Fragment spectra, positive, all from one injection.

Spectrum(id="S1", precursor=722.6264, peakList=[(59.063, 4), (263.238, 1), (397.270, 1), (398.276, 1), (409.333, 1), (421.330, 16, "C26H45O4+"), (423.346, 28, "C26H47O4+"), (425.364, 13, "C26H49O4+"), (449.368, 1), (495.265, 1), (549.495, 1), (603.533, 38, "C39H71O4+"), (607.558, 3), (663.455, 2), (664.668, 1), (687.623, 1), (704.692, 1), (705.518, 9), (705.557, 1), (705.603, 1), (720.206, 1), (722.624, 100, "precursor")])
-> C44H84NO6+; most likely C44H80O6 as [M+NH4]+. No structure assigned. A better scan would help confirm this. Estimated probability 0.84. RT 9.1 min.

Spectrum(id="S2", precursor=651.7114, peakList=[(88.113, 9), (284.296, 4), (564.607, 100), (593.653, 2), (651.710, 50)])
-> Reads as inorganic or metal-containing ion. A better scan would help confirm this. Estimated probability 0.75. RT 9.3 min.

Spectrum(id="S3", precursor=958.7708, peakList=[(184.073, 6, "C10H11NNaO+"), (301.142, 6), (680.618, 24), (900.741, 100)])
-> Tentative composition C56H105NNaO9+. This ion alone may not settle the call. Estimated probability 0.51. RT 9.3 min.

Spectrum(id="S4", precursor=636.6651, peakList=[(268.300, 22, "C18H38N+"), (286.310, 4, "C18H40NO+"), (368.388, 9, "C24H50NO+"), (618.654, 31, "C42H84NO+"), (619.639, 1), (634.636, 1), (636.666, 100, "precursor")])
-> Tentatively N-[(2S,3R)-3-hydroxyoctadecan-2-yl]tetracosanamide, CCCCCCCCCCCCCCCCCCCCCCCC(=O)NC(C)C(O)CCCCCCCCCCCCCCC or a related isomer (C42H85NO2, [M+H]+). Estimated probability 0.53. RT 9.3 min.
Candidates for C42H85NO2 [M+H]+, with the chance of each: 53% N-[(2S,3R)-3-hydroxyoctadecan-2-yl]tetracosanamide, CCCCCCCCCCCCCCCCCCCCCCCC(=O)NC(C)C(O)CCCCCCCCCCCCCCC | 5% N-(1-hydroxyoctadecan-2-yl)tetracosanamide, CCCCCCCCCCCCCCCCCCCCCCCC(=O)NC(CO)CCCCCCCCCCCCCCCC | 42% not listed

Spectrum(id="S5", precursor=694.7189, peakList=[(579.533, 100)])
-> Reads as inorganic or metal-containing ion. Estimated probability 0.80. RT 9.4 min.

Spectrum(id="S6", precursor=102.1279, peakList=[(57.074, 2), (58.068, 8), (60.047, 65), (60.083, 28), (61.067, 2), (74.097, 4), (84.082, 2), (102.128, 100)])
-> Tentative composition C6H16N+. Possibly formed in the source. RT 9.4 min.

Spectrum(id="S7", precursor=1010.8646, peakList=[(264.267, 4, "C18H34N+"), (313.273, 3), (549.487, 3), (574.553, 14, "C38H72NO2+"), (592.566, 11, "C38H74NO3+"), (992.847, 100, "C60H114NO9+")])
-> Tentatively CCCCCCCCCCCC=CC(O)C(COC1OC(CO)C(O)C(O)C1OC(=O)CCCCCCCCCCCCCCC)NC(=O)C(O)CCCCCCCCCCCCCCCCCCCC or a related isomer (C60H115NO10, [M+H]+). Likely class: Sphingolipids. Estimated probability 0.53. RT 9.4 min.
Candidates for C60H115NO10 [M+H]+, with the chance of each: 27% CCCCCCCCCCCCCC=CC(O)C(COC1OC(CO)C(O)C(O)C1OC(=O)CCCCCCCCCCCCCCC)NC(=O)C(O)CCCCCCCCCCCCCCCCCC | 3% CCCCCCCCCCCC=CC(O)C(COC1OC(CO)C(O)C(O)C1OC(=O)CCCCCCCCCCCCCCC)NC(=O)C(O)CCCCCCCCCCCCCCCCCCCC | 70% not listed

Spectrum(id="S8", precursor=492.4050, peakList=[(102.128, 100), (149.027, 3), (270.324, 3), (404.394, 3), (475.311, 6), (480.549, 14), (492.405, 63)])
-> Tentative composition C30H54NO4+. A better scan would help confirm this. Estimated probability 0.80. RT 9.5 min.

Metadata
Sample origin: Mus musculus
Study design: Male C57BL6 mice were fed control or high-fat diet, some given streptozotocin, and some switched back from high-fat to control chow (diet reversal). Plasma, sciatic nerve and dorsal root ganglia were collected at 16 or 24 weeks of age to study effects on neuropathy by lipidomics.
Treatment: high-fat diet
Time: 24 weeks of age
Material: dorsal root ganglia
Strain: C57BL/6
Study: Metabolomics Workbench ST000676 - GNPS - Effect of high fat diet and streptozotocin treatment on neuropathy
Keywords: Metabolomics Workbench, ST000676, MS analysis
